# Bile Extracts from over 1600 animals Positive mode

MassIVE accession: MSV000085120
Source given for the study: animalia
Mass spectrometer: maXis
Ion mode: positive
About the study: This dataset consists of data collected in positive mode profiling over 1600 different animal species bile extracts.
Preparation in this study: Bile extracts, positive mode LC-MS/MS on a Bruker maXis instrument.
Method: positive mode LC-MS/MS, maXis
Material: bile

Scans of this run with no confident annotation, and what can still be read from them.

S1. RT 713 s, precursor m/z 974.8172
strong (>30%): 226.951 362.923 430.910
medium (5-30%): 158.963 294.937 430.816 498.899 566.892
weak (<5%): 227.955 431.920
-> Reads as salt cluster ion (C14H14O28Na15+). Confidence 0.65.

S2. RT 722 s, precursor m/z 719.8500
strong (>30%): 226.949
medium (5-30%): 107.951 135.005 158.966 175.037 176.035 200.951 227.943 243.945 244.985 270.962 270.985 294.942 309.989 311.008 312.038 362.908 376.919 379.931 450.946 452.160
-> Reads as salt cluster ion (C9H9NO21Na11+). A better scan would help confirm this. Confidence 0.64.

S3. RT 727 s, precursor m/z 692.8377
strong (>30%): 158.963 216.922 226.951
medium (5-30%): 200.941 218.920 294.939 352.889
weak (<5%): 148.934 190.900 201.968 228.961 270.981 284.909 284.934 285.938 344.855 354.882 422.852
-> Reads as inorganic or metal-containing ion. Confidence 0.80.

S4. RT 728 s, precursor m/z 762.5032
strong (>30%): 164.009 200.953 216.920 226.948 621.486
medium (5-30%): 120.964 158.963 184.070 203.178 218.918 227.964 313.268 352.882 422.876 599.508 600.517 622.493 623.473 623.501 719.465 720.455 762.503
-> Best ion formula, uncertain: C41H74NNaO8P+. A better scan would help confirm this.

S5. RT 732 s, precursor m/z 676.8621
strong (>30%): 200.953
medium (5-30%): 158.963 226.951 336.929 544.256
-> Reads as inorganic or metal-containing ion. Confidence 0.80.

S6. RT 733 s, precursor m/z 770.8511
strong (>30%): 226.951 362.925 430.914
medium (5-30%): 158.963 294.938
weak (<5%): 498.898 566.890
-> Reads as salt cluster ion (C11H7O18F6Na10+). Confidence 0.90.

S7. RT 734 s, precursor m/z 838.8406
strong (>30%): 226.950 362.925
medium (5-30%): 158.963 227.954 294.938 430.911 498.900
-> Reads as salt cluster ion (C12H8O20F6Na11+). Confidence 0.89.

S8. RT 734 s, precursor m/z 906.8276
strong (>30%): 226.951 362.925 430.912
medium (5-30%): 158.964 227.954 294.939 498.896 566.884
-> Reads as salt cluster ion (C13H13O26Na14+). A better scan would help confirm this. Confidence 0.87.

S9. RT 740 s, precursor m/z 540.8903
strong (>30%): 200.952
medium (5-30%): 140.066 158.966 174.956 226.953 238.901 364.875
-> Reads as inorganic or metal-containing ion. Confidence 0.80.

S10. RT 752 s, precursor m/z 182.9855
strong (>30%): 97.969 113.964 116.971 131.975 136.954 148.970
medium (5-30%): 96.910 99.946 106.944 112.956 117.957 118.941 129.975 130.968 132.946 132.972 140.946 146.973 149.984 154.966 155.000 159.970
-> Reads as inorganic or metal-containing ion. Confidence 0.80.
